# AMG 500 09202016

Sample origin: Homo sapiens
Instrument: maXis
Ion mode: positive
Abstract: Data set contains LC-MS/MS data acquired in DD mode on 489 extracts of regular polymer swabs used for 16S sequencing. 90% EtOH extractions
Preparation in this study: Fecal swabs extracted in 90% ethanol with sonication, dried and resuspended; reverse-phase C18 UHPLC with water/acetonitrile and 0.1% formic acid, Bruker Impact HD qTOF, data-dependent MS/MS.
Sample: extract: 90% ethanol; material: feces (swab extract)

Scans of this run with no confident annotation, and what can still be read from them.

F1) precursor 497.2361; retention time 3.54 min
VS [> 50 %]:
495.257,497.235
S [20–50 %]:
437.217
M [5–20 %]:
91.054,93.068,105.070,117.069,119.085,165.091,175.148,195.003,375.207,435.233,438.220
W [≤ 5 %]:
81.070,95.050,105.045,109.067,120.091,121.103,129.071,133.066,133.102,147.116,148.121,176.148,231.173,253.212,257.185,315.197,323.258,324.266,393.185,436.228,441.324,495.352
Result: Ion formula probably C25H37O10+. This scan alone may not settle the call.

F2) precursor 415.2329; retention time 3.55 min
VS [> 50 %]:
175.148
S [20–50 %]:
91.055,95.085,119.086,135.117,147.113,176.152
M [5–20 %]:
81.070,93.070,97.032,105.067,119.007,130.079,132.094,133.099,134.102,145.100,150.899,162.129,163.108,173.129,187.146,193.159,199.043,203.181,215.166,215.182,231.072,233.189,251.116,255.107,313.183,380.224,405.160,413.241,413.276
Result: Ion formula probably C21H35O8+.
Assigned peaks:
  313.183 C13H29O8+
  255.107 C9H19O8+
  233.189 C16H25O+
  193.159 C13H21O+
  175.148 C13H19+
  135.117 C10H15+
  119.086 C9H11+
  95.085 C7H11+
  93.070 C7H9+
  91.055 C7H7+
  81.070 C6H9+

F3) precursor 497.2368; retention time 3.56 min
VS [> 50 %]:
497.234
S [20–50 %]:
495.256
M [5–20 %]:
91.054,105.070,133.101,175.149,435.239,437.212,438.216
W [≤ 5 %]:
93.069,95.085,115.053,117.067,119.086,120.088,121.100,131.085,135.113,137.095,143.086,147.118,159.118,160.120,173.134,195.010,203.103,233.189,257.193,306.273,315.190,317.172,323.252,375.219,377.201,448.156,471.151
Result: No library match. No formula scored well. Low-mass fragments fit 143.086 C11H11+, 135.113 C5H15N2O2+, 133.101 C10H13+, 131.085 C10H11+, 119.086 C9H11+, 105.070 C8H9+, 91.054 C7H7+. Often a marker: 91.054 (benzyl or tropylium); isomers are possible.

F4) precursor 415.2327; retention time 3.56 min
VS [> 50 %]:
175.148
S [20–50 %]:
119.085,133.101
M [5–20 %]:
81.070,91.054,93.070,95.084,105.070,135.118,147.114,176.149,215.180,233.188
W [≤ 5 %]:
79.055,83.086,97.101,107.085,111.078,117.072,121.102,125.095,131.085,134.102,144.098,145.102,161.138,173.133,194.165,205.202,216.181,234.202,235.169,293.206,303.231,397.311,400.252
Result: Likely formula C21H34O8 ([M+H]+, ion C21H35O8+).
Chance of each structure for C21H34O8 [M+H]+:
  CC(=O)OC(C)C=CC1=C(C)CC(OC2OC(CO)C(O)C(O)C2O)CC1(C)C (in silico): 0.11
  something else: 0.89
Assigned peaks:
  233.188 C16H25O+
  215.180 C16H23+
  175.148 C13H19+
  133.101 C10H13+
  119.085 C9H11+
  105.070 C8H9+
  93.070 C7H9+
  91.054 C7H7+
  81.070 C6H9+

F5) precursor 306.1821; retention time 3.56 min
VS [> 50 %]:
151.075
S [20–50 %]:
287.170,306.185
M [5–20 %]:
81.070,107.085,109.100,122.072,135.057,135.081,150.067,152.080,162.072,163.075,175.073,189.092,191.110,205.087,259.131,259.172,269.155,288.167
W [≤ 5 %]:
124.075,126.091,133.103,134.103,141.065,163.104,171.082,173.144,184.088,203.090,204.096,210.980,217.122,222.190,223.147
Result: Ion formula probably C16H24N3O3+. This scan alone may not settle the call.
Assigned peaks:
  189.092 C12H13O2+
  163.075 C10H11O2+
  151.075 C9H11O2+
  150.067 C9H10O2+•
  141.065 C6H9N2O2+
  135.081 C9H11O+
  124.075 C7H10NO+
  122.072 C8H10O+•
  107.085 C8H11+
  81.070 C6H9+

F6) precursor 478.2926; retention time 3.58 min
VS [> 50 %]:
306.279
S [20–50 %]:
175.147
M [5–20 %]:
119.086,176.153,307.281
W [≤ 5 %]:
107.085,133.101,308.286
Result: [M+H]+ of C23H44NO7P; a weak lead is GP-NAE 18:2, CCCCCC=CCC=CCCCCCCCC(=O)NCCOP(=O)(O)OCC(O)CO or something close to it. Likely class: Glycerophospholipids.
Chance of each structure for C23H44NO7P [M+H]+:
  GP-NAE 18:2, CCCCCC=CCC=CCCCCCCCC(=O)NCCOP(=O)(O)OCC(O)CO: 0.64
  something else: 0.36
Assigned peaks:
  306.279 C20H36NO+
  175.147 C13H19+
  119.086 C9H11+

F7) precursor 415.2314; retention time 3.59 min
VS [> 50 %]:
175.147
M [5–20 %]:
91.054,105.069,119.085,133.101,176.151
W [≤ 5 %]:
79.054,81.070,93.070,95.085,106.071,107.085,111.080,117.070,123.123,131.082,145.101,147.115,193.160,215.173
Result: Likely formula C21H34O8 ([M+H]+, ion C21H35O8+).
Chance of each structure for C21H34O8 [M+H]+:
  CC(=O)OC(C)C=CC1=C(C)CC(OC2OC(CO)C(O)C(O)C2O)CC1(C)C (in silico): 0.11
  something else: 0.89
Assigned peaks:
  175.147 C13H19+
  133.101 C10H13+
  119.085 C9H11+
  105.069 C8H9+
  91.054 C7H7+
  81.070 C6H9+
  79.054 C6H7+

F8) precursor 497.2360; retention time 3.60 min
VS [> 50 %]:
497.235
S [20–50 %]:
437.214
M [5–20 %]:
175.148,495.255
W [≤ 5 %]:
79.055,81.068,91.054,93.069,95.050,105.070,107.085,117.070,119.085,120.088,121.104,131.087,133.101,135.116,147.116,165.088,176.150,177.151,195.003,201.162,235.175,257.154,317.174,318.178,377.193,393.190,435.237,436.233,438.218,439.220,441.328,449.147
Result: Ion formula probably C23H38NaO10+.
Assigned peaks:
  497.235 C23H38NaO10+ precursor
  437.214 C21H34NaO8+ (C2H4O2 lost)
  393.190 C21H29O7+
  377.193 C19H30NaO6+
  257.154 C17H21O2+
  175.148 C13H19+
  165.088 C8H14NaO2+
  147.116 C11H15+
  133.101 C10H13+
  119.085 C9H11+
  117.070 C9H9+
  107.085 C8H11+
  105.070 C8H9+
  93.069 C7H9+
  91.054 C7H7+

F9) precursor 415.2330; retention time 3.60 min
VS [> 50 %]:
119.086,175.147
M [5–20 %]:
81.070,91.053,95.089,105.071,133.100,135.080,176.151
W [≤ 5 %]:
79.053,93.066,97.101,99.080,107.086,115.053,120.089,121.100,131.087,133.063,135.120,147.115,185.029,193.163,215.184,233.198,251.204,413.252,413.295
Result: Likely formula C21H34O8 ([M+H]+, ion C21H35O8+).
Chance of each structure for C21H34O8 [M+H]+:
  CC(=O)OC(C)C=CC1=C(C)CC(OC2OC(CO)C(O)C(O)C2O)CC1(C)C (in silico): 0.11
  something else: 0.89
Assigned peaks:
  175.147 C13H19+
  135.080 C9H11O+
  133.100 C10H13+
  119.086 C9H11+
  107.086 C8H11+
  91.053 C7H7+
  81.070 C6H9+

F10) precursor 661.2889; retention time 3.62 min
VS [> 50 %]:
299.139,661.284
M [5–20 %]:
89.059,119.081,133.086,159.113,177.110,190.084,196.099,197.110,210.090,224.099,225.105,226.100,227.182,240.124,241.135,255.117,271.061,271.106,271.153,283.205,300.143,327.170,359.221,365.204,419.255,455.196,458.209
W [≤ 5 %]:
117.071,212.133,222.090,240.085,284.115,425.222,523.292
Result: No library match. No formula scored well. Losses from the precursor: C8H13NO5 to 458.209. Low-mass fragments fit 133.086 C6H13O3+, 119.081 C4H11N2O2+, 89.059 C4H9O2+. Often a marker: 133.086 (polyethylene glycol unit); isomers are possible.

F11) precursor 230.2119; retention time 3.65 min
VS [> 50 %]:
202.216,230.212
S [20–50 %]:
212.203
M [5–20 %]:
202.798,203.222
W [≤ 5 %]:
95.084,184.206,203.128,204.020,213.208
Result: Likely formula C13H27NO2 ([M+H]+, ion C13H28NO2+). This scan alone may not settle the call.
Assigned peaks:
  230.212 C13H28NO2+ precursor
  202.216 C12H28NO+ (CO lost)
  184.206 C12H26N+ (CH2O2 lost)

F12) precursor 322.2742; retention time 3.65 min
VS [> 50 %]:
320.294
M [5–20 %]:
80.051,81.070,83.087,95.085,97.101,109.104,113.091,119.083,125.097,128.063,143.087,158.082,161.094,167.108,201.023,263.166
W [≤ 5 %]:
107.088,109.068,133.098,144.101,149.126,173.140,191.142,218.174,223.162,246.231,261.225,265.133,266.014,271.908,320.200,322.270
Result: Ion formula probably C20H36NO2+. Much of the strong signal is not assigned to this ion.

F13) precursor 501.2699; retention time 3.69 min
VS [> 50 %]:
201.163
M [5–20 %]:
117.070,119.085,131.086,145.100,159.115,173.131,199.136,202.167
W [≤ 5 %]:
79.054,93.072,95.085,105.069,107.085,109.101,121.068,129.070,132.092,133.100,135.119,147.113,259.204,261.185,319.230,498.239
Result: Likely formula C25H40O10 ([M+H]+, ion C25H41O10+).
Assigned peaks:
  201.163 C15H21+
  145.100 C11H13+
  131.086 C10H11+
  119.085 C9H11+
  117.070 C9H9+

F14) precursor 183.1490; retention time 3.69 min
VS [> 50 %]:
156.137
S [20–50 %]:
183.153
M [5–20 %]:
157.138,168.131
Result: Likely formula C10H18N2O ([M+H]+, ion C10H19N2O+).
Assigned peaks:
  156.137 C9H18NO+ (HCN lost)

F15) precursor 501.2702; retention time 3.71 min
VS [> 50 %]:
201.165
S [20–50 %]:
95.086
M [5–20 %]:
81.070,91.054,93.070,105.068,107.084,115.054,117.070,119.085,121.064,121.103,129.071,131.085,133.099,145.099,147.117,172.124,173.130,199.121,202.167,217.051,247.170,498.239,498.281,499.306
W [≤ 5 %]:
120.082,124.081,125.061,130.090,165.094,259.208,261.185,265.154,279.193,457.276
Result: Ion formula probably C25H41O10+. This scan alone may not settle the call.

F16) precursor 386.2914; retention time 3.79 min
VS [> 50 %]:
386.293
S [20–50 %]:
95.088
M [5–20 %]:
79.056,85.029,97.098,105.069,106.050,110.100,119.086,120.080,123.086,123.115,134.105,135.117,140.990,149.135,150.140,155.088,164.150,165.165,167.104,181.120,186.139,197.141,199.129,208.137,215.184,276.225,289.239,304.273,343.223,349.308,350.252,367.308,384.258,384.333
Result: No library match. No formula scored well. Low-mass fragments fit 135.117 C10H15+, 120.080 C8H10N+, 106.050 C3H8NO3+, 105.069 C8H9+. Often a marker: 120.080 (phenylalanine immonium); isomers are possible.
